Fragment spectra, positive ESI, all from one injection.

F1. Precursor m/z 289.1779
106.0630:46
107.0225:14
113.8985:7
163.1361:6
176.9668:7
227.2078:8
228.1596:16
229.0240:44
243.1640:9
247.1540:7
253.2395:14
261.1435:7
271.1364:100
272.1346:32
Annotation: Tentative composition C18H25O3+. A better scan would help confirm this. Much of the strong signal is not assigned to this ion. tR 4604 s.

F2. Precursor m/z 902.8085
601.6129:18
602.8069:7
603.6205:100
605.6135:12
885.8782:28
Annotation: Tentative composition C57H108NO6+. tR 4564 s.

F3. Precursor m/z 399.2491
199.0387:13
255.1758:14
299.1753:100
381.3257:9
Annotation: Likely Tri(butoxyethyl)phosphate, CCCCOCCOP(=O)(OCCOCCCC)OCCOCCCC (C18H39O7P, [M+H]+). A better scan would help confirm this. tR 4583 s.
Possible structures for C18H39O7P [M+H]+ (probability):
Tri(butoxyethyl)phosphate, CCCCOCCOP(=O)(OCCOCCCC)OCCOCCCC 85%
other 15%
Peak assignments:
299.1753: C16H28O3P+

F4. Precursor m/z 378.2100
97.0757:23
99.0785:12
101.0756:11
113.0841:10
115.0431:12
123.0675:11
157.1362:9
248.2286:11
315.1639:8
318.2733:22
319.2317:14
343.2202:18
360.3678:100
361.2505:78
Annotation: Low-mass fragments fit 97.0757 C5H9N2+. tR 4587 s.

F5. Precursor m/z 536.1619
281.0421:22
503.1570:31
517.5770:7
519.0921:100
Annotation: Reads as siloxane background ion. A better scan would help confirm this. tR 4569 s.

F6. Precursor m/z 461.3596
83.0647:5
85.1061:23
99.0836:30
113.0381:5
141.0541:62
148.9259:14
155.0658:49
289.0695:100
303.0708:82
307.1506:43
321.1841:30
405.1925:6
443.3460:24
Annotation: Composition C29H49O4+; not identified further. A better scan would help confirm this. Much of the strong signal is not assigned to this ion. tR 4561 s.

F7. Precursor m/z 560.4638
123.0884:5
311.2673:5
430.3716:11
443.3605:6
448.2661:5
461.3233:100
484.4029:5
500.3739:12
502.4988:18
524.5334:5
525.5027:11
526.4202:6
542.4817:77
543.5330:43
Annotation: Tentative composition C35H62NO4+. A better scan would help confirm this. Much of the strong signal is not assigned to this ion. tR 4593 s.

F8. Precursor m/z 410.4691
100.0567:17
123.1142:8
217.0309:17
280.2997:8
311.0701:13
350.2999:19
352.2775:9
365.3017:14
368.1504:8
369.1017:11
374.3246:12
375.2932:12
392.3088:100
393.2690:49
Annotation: Tentative composition C28H60N+. tR 4551 s.

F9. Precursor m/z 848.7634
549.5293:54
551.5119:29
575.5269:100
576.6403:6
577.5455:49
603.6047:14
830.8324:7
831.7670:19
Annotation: Tentative composition C53H102NO6+. A better scan would help confirm this. tR 4618 s.
Peak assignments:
575.5269: C37H69NO3+•
576.6403: C40H82N+
603.6047: C41H79O2+
831.7670: C53H101NO5+•

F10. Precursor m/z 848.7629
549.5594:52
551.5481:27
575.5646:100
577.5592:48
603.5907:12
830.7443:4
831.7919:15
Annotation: Tentative composition C53H102NO6+. tR 4540 s.

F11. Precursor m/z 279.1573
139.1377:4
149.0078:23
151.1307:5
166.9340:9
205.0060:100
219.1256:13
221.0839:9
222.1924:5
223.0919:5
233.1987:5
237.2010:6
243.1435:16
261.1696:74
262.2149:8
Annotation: Composition C16H23O4+; not identified further. A better scan would help confirm this. Much of the strong signal is not assigned to this ion. tR 4570 s.

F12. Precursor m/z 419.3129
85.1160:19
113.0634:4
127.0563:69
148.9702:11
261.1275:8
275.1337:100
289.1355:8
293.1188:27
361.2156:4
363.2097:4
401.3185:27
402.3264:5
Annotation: Composition C26H43O4+; not identified further. A better scan would help confirm this. Much of the strong signal is not assigned to this ion. tR 4624 s.

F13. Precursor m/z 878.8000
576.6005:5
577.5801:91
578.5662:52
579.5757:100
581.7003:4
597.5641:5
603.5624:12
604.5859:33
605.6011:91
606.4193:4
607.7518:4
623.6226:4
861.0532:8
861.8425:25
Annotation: Composition C55H106NO6+; not identified further. The selected precursor is its M+2 isotope peak. tR 4600 s.

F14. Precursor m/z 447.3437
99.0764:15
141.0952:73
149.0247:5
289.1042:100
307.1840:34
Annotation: Tentative composition C28H47O4+. A better scan would help confirm this. Much of the strong signal is not assigned to this ion. tR 4621 s.

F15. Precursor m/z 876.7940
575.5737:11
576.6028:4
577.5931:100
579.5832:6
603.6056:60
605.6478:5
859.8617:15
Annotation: Composition C55H106NO6+; not identified further. A better scan would help confirm this. tR 4607 s.

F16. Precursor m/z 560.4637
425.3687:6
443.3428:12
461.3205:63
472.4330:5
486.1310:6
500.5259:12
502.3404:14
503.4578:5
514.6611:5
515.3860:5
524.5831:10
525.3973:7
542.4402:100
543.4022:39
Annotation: Tentative composition C35H62NO4+. A better scan would help confirm this. Much of the strong signal is not assigned to this ion. tR 4529 s.

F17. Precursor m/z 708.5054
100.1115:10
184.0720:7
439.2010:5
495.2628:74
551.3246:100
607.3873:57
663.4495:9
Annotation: Low-mass fragments fit 100.1115 C6H14N+. Ranked ion formulas (unconfirmed): C46H66N3O3+, score 0.08. tR 4542 s.

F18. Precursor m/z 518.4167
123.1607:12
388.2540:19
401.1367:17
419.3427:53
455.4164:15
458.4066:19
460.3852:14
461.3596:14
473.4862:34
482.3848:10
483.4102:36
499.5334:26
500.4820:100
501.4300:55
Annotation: Tentative composition C32H56NO4+. A better scan would help confirm this. Much of the strong signal is not assigned to this ion. tR 4550 s.

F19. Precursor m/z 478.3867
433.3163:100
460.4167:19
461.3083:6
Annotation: Ranked ion formulas (unconfirmed): C29H52NO4+, score 0.55. The first would be C29H51NO4 as [M+H]+. tR 4572 s.

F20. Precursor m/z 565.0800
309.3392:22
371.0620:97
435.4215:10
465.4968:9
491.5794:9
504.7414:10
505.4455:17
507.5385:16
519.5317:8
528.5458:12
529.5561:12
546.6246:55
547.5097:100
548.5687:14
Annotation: Tentative composition C16H27N2O16P2+. tR 4527 s.

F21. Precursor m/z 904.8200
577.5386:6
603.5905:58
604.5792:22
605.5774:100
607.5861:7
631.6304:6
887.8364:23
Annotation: Tentative composition C57H108NO6+. The selected precursor is its M+2 isotope peak. tR 4542 s.

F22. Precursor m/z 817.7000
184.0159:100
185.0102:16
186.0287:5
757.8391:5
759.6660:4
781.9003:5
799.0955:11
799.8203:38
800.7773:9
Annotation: Tentative composition C47H96N2O6P+. The selected precursor is its M+2 isotope peak. tR 4598 s.

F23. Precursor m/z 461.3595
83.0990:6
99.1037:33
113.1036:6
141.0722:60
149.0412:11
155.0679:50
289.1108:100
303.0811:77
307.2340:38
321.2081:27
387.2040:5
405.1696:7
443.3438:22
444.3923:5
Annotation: Composition C29H49O4+; not identified further. A better scan would help confirm this. Much of the strong signal is not assigned to this ion. tR 4622 s.

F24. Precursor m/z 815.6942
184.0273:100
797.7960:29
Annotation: Likely the lipid SM 42:1;O2 (C47H95N2O6P, [M+H]+). tR 4563 s.
Peak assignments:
184.0273: C8H9O3P+•

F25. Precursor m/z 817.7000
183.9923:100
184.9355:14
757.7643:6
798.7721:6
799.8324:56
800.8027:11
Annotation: Tentative composition C47H96N2O6P+. The selected precursor is its M+2 isotope peak. tR 4531 s.

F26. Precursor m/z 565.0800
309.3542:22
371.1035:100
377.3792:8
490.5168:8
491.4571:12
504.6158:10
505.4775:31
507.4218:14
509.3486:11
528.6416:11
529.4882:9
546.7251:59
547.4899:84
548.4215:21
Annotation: Tentative composition C16H27N2O16P2+. tR 4633 s.

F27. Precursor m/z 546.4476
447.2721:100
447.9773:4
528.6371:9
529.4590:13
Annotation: Tentative composition C34H60NO4+. A better scan would help confirm this. Much of the strong signal is not assigned to this ion. tR 4574 s.

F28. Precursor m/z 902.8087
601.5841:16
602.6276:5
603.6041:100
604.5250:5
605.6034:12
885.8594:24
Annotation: Tentative composition C57H108NO6+. tR 4630 s.
Peak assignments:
603.6041: C41H79O2+
604.5250: C38H70NO4+

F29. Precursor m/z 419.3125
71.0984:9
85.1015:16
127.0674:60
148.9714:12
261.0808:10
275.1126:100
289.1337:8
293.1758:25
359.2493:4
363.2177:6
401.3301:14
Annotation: Composition C26H43O4+; not identified further. A better scan would help confirm this. Much of the strong signal is not assigned to this ion. tR 4555 s.

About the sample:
Sample origin: Mus musculus
Instrument: LTQ Orbitrap Velos
Study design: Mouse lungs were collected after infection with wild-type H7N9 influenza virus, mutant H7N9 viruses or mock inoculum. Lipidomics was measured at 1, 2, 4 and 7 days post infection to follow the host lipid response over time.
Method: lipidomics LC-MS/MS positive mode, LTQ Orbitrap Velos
Material: lung
Time: 1 days
Title: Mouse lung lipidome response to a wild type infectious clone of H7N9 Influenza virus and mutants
